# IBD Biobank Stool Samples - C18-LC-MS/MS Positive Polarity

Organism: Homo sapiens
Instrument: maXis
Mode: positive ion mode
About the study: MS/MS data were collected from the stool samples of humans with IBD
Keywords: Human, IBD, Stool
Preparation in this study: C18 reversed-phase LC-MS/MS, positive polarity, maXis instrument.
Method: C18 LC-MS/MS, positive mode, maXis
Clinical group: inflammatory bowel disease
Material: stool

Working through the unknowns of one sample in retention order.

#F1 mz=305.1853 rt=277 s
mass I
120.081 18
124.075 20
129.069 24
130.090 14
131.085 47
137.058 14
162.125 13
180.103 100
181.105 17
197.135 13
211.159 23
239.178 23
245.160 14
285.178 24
Best ion formula, uncertain: C17H25N2O3+. Some main peaks are unassigned, so the spectrum may be mixed.

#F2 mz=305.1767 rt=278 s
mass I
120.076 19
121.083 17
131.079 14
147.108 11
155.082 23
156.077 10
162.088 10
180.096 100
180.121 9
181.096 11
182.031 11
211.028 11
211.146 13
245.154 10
Neutral losses: C2H4O2 to 245.154.

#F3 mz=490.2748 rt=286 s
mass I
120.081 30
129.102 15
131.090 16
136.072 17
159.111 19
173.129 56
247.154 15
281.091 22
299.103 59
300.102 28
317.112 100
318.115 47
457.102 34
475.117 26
Low-mass fragments fit 120.081 C8H10N+.

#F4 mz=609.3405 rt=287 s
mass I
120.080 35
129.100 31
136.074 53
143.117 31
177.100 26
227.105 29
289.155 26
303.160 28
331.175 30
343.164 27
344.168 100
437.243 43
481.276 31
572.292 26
Low-mass fragments fit 120.080 C8H10N+.

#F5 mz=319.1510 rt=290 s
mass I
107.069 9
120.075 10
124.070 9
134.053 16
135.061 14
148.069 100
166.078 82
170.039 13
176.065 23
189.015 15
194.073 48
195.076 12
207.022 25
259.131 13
Neutral losses: C2H4O2 to 259.131. Low-mass fragments fit 107.069 C4H11O3+.

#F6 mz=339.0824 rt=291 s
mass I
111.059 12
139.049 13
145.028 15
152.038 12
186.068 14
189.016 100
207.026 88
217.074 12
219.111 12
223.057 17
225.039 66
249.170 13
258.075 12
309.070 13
Neutral losses: CH2O to 309.070.

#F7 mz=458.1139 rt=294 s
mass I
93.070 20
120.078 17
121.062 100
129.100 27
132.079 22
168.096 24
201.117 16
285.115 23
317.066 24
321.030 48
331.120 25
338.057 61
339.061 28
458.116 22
Low-mass fragments fit 93.070 C7H9+.

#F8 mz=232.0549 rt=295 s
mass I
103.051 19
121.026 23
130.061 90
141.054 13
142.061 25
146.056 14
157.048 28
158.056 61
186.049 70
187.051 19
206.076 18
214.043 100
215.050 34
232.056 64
Neutral losses: H2O to 214.043, CH2O2 to 186.049, C3H2O3 to 146.056.

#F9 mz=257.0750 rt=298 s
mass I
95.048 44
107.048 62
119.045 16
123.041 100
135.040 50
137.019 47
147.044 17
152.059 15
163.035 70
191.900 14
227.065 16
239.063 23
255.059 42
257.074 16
Neutral losses: H2O to 239.063, CH2O to 227.065. Candidate ion formulas, none certain: C10H13N2O6+ (score 0.68, explains 75%). Top candidate: [M+H]+ of C10H12N2O6. Under C10H13N2O6+: fragments: 227.065 C9H11N2O5+, 163.035 C4H7N2O5+, 147.044 C9H7O2+, 137.019 C2H5N2O5+, 135.040 C3H7N2O4+, 123.041 C2H7N2O4+, 119.045 C3H7N2O3+, 107.048 C7H7O+, 95.048 C6H7O+.

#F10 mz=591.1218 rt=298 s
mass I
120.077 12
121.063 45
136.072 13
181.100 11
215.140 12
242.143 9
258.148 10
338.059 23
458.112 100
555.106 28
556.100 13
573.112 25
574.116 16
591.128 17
Neutral losses: H2O to 573.112.

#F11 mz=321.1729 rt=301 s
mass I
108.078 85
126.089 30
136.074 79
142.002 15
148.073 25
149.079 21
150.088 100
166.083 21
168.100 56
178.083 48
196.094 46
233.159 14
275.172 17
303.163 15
Neutral losses: H2O to 303.163.

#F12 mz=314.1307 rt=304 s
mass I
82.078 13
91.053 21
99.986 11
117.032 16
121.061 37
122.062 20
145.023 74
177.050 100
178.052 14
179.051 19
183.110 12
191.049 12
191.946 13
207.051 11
Low-mass fragments fit 91.053 C7H7+.

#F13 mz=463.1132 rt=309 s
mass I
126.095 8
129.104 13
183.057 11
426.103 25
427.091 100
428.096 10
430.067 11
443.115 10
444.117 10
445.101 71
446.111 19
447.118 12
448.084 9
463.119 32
Neutral losses: H2O to 445.101, 2 H2O to 427.091. Candidate ion formulas, none certain: C21H25BrFN4O2+ (score 0.11, explains 76%).

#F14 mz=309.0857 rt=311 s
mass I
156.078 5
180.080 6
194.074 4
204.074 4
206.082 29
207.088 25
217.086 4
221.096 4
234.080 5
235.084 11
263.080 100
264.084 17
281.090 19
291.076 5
[M+H]+ of C17H12N2O4; a weak lead is Flazin, O=C(O)c1cc2c([nH]c3ccccc32)c(-c2ccc(CO)o2)n1 or something close to it. Class: Harmala alkaloids. (p = 0.52).
Possible structures for C17H12N2O4 [M+H]+ (probability): Flazin, O=C(O)c1cc2c([nH]c3ccccc32)c(-c2ccc(CO)o2)n1 (0.46) | not listed (0.54)
Annotated peaks: 180.080: C13H10N+ | 206.082: C14H10N2+• | 221.096: C16H13O+ loss of CN2O3 | 235.084: C15H11N2O+ loss of C2H2O3 | 263.080: C16H11N2O2+ loss of CH2O2 | 281.090: C16H13N2O3+ loss of CO | 291.076: C17H11N2O3+ loss of H2O

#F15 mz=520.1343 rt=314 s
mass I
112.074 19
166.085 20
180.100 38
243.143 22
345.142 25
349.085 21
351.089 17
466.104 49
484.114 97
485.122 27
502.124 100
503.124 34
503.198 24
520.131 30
Neutral losses: H2O to 502.124, 2 H2O to 484.114, 3 H2O to 466.104.

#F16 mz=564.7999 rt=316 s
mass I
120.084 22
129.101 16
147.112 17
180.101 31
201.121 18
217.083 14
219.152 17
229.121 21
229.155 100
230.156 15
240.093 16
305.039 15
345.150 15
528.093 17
Low-mass fragments fit 147.112 C6H15N2O2+.

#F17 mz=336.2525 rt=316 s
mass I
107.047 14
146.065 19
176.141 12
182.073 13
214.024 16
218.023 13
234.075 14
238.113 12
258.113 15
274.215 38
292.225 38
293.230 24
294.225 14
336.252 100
Best ion formula, uncertain: C20H34NO3+. Some main peaks are unassigned, so the spectrum may be mixed.

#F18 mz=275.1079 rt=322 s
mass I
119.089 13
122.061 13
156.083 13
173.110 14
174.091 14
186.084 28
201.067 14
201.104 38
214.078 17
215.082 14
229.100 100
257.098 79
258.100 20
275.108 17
Neutral losses: H2O to 257.098. Low-mass fragments fit 122.061 C7H8NO+.

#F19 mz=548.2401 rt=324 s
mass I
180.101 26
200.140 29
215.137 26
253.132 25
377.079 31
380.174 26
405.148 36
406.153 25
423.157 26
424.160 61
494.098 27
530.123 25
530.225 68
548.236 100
Unknown.

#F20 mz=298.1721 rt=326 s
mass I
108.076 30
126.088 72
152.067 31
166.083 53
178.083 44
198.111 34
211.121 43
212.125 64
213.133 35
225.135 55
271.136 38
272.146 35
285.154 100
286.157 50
Unassigned.

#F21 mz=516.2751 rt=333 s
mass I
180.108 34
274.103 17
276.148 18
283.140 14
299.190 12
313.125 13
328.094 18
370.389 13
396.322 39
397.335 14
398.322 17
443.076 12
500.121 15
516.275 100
Ion C27H43NNaO5S+, likely [M+Na]+ of C27H43NO5S; structure open. Another ion of the same compound would help confirm this. (p = 0.74).
Annotated peaks: 274.103: C13H17NNaO4+ | 313.125: C16H20NNaO4+• | 328.094: C16H19NNaO3S+ | 396.322: C25H43NNaO+ | 516.275: C27H43NNaO5S+ (precursor)

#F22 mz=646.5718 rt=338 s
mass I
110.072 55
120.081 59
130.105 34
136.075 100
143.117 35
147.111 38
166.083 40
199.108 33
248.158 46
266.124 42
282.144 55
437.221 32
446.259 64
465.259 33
Low-mass fragments fit 147.111 C6H15N2O2+, 120.081 C8H10N+.

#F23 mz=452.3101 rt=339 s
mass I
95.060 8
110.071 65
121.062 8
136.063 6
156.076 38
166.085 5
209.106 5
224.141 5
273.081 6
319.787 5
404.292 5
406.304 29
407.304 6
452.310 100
Best ion formula, uncertain: C24H42N3O5+. (p = 0.53).
Possible structures for C24H41N3O5 [M+H]+ (probability): O=C(O)CCCCCCCCCCCCCCCCC(=O)NC(Cc1cnc[nH]1)C(=O)O (in silico) (0.11) | not listed (0.89)
Annotated peaks: 95.060: C5H7N2+ | 110.071: C5H8N3+ | 121.062: C6H7N3+• | 156.076: C6H10N3O2+ | 166.085: C9H12NO2+ | 209.106: C14H13N2+ | 224.141: C16H18N+ | 404.292: C23H38N3O3+ loss of CH4O2 | 406.304: C23H40N3O3+ loss of CH2O2 | 452.310: C24H42N3O5+ (precursor)

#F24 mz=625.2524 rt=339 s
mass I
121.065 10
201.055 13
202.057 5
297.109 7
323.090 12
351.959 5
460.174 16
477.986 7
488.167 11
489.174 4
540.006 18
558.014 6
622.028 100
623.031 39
Ion C36H37N2O8+, likely [M+H]+ of C36H36N2O8; structure open. Some main peaks are unassigned, so the spectrum may be mixed.

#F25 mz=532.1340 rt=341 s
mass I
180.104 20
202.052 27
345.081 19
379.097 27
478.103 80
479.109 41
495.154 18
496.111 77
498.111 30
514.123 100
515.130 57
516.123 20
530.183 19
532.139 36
Best ion formula, uncertain: C27H22N3O9+. (p = 0.53).
Annotated peaks: 379.097: C25H15O4+ | 478.103: C27H16N3O6+ loss of 3 H2O | 479.109: C24H19N2O9+ loss of C3H3N | 496.111: C27H18N3O7+ loss of 2 H2O | 514.123: C27H20N3O8+ loss of H2O | 515.130: C27H21N3O8+• | 532.139: C27H22N3O9+ (precursor)

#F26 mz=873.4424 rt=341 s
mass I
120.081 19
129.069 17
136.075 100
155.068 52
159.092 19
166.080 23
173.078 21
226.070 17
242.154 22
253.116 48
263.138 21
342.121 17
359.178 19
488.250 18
Low-mass fragments fit 129.069 C10H9+, 120.081 C8H10N+.

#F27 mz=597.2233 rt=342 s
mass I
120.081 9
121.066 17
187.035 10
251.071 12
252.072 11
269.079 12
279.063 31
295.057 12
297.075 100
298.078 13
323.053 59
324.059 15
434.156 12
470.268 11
[M+H]+ of C34H32N2O8; a weak lead is O=C(C=Cc1cc(O)c2c(c1)C(C(=O)NCCc1ccc(O)cc1)C(c1ccc(O)c(O)c1)O2)NCCc1ccc(O)cc1 or something close to it. (p = 0.52).
Possible structures for C34H32N2O8 [M+H]+ (probability): O=C(C=Cc1cc(O)c2c(c1)C(C(=O)NCCc1ccc(O)cc1)C(c1ccc(O)c(O)c1)O2)NCCc1ccc(O)cc1 (0.40) | not listed (0.60)
Annotated peaks: 120.081: C8H10N+ | 187.035: C6H7N2O5+ | 251.071: C16H11O3+ | 252.072: C8H14NO8+ | 269.079: C16H13O4+ | 279.063: C17H11O4+ | 297.075: C17H13O5+ | 323.053: C18H11O6+

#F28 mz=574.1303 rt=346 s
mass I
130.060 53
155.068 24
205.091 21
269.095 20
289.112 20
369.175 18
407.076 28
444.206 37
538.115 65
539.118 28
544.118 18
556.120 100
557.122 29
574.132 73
Neutral losses: H2O to 556.120, CH2O to 544.118.

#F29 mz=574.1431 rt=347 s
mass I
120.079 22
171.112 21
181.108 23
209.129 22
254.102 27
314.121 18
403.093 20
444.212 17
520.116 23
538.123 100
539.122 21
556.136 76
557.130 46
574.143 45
Neutral losses: 2 H2O to 538.123.
